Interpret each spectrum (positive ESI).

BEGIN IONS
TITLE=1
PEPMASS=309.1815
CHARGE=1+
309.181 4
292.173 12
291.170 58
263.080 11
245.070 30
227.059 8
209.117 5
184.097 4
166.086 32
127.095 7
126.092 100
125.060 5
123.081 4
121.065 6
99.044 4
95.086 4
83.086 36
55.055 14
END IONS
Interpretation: Ion formula probably C16H25N2O4+. This scan alone may not settle the call. Estimated probability 0.59. Retention time: 3.1 min.
Peak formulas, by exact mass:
  55.055 C4H7+
  83.086 C6H11+
  121.065 C8H9O+ (loss of C8H16N2O3)
  125.060 C7H9O2+ (loss of C9H16N2O2)
  126.092 C7H12NO+ (loss of C9H13NO3)
  166.086 C9H12NO2+ (loss of C7H13NO2)
  209.117 C12H17O3+ (loss of C4H8N2O)
  291.170 C16H23N2O3+ (loss of H2O)
  309.181 precursor

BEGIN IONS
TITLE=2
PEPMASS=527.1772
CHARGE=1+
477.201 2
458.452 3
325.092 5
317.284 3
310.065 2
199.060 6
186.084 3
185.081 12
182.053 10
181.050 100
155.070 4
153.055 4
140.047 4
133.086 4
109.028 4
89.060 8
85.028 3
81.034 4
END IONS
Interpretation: [M+H]+ of C24H30O13; a weak lead is COc1cc(C(=O)OCC2OC(Oc3cc(OC)c(OC)c(OC)c3)C(O)C(O)C2O)cc(OC)c1O or something close to it. Class: Tannins. Estimated probability 0.53. Retention time: 3.2 min.
Possible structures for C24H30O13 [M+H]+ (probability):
  0.12 COc1cc(C(=O)OCC2OC(Oc3cc(OC)c(OC)c(OC)c3)C(O)C(O)C2O)cc(OC)c1O
  0.04 COc1cc(OC)c(OC2OC(COC(=O)c3cc(OC)c(O)c(OC)c3)C(O)C(O)C2O)c(OC)c1 (in silico)
  0.84 not listed
Peak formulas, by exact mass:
  89.060 C4H9O2+
  133.086 C6H13O3+
  181.050 C9H9O4+
  185.081 C9H13O4+
  199.060 C9H11O5+
  325.092 C15H17O8+

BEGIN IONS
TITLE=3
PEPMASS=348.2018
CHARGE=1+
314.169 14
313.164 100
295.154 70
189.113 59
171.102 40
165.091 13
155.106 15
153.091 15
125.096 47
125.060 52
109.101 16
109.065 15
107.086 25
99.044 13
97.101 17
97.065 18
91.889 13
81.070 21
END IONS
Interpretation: Likely formula C16H26O7 ([M+NH4]+, ion C16H30NO7+). Estimated probability 0.80. Retention time: 3.5 min.
Possible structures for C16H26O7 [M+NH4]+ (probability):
  0.11 O=C(O)CCCCCCCC(=O)OC(=O)CCCCCC(=O)O (in silico)
  0.89 not listed
Peak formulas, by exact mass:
  81.070 C6H9+
  97.065 C6H9O+
  97.101 C7H13+
  99.044 C5H7O2+
  107.086 C8H11+
  109.065 C7H9O+
  109.101 C8H13+
  125.060 C7H9O2+
  125.096 C8H13O+
  153.091 C9H13O2+ (loss of C7H17NO5)
  155.106 C9H15O2+ (loss of C7H15NO5)
  165.091 C10H13O2+ (loss of C6H17NO5)
  171.102 C9H15O3+ (loss of C7H15NO4)
  189.113 C9H17O4+ (loss of C7H13NO3)
  295.154 C16H23O5+ (loss of 2 H2O + NH3)
  313.164 C16H25O6+ (loss of H2O + NH3)

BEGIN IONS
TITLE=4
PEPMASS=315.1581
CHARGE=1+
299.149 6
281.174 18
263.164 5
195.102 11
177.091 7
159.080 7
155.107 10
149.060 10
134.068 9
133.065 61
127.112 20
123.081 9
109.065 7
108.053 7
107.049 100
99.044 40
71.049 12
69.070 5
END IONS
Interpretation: Likely Platyphyllonol, O=C(CCc1ccc(O)cc1)CC(O)CCc1ccc(O)cc1 or a close isomer (C19H22O4, [M+H]+). Estimated probability 0.76. Retention time: 3.6 min.
Possible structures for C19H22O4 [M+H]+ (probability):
  0.36 Platyphyllonol, O=C(CCc1ccc(O)cc1)CC(O)CCc1ccc(O)cc1
  0.64 not listed
Peak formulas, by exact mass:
  69.070 C5H9+
  71.049 C4H7O+
  99.044 C5H7O2+
  107.049 C7H7O+
  109.065 C7H9O+
  123.081 C8H11O+ (loss of C11H12O3)
  127.112 C8H15O+ (loss of C11H8O3)
  133.065 C9H9O+ (loss of C10H14O3)
  149.060 C9H9O2+ (loss of C10H14O2)
  155.107 C9H15O2+ (loss of C10H8O2)
  159.080 C11H11O+ (loss of C8H12O3)
  177.091 C11H13O2+ (loss of C8H10O2)
  195.102 C11H15O3+ (loss of C8H8O)

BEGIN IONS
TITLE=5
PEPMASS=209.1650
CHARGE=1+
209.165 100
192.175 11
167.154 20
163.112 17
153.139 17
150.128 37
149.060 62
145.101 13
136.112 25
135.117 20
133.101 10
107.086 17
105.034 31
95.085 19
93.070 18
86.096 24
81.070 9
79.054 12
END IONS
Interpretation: Likely formula C12H20N2O ([M+H]+, ion C12H21N2O+). This scan alone may not settle the call. Estimated probability 0.90. Retention time: 3.6 min.
Peak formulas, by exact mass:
  79.054 C6H7+ (loss of C6H14N2O)
  81.070 C6H9+ (loss of C6H12N2O)
  86.096 C5H12N+ (loss of C7H9NO)
  93.070 C7H9+ (loss of C5H12N2O)
  95.085 C7H11+ (loss of C5H10N2O)
  105.034 C7H5O+ (loss of C5H16N2)
  107.086 C8H11+ (loss of C4H10N2O)
  133.101 C10H13+ (loss of C2H8N2O)
  135.117 C10H15+ (loss of C2H6N2O)
  136.112 C9H14N+ (loss of C3H7NO)
  145.101 C11H13+ (loss of CH8N2O)
  150.128 C10H16N+ (loss of C2H5NO)
  153.139 C9H17N2+ (loss of C3H4O)
  163.112 C11H15O+ (loss of CH6N2)
  167.154 C10H19N2+ (loss of C2H2O)
  209.165 precursor

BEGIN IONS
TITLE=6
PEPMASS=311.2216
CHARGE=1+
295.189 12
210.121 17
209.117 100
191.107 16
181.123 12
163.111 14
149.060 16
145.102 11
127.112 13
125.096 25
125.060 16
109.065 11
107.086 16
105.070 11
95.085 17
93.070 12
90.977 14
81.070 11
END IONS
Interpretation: Likely formula C18H30O4 ([M+H]+, ion C18H31O4+). Estimated probability 0.82. Retention time: 3.6 min.
Peak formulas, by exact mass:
  81.070 C6H9+
  93.070 C7H9+
  95.085 C7H11+
  105.070 C8H9+
  107.086 C8H11+
  109.065 C7H9O+
  125.060 C7H9O2+ (loss of C11H22O2)
  125.096 C8H13O+ (loss of C10H18O3)
  127.112 C8H15O+ (loss of C10H16O3)
  145.102 C11H13+ (loss of C7H18O4)
  149.060 C9H9O2+ (loss of C9H22O2)
  163.111 C11H15O+ (loss of C7H16O3)
  181.123 C11H17O2+ (loss of C7H14O2)
  209.117 C12H17O3+ (loss of C6H14O)
  295.189 C17H27O4+ (loss of CH4)

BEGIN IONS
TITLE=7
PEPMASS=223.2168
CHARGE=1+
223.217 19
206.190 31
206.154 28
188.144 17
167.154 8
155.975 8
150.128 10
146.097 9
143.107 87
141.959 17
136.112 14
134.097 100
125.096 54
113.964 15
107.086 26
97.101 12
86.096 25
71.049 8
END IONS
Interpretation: Ion formula probably C14H27N2+. The call may need more than this one scan. Much of the strong signal is not assigned to this ion. Retention time: 3.8 min.

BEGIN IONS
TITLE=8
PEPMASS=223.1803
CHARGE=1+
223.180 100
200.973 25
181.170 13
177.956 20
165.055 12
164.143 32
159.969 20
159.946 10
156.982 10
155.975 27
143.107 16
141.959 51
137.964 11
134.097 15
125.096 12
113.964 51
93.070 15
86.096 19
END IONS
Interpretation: Ion formula probably C13H23N2O+. This scan alone may not settle the call. Much of the strong signal is not assigned to this ion. Retention time: 3.9 min.

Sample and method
Source: Homo sapiens
Instrument: Q Exactive
Sample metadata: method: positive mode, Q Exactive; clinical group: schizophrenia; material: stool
Data set: Schizophrenia and aging study
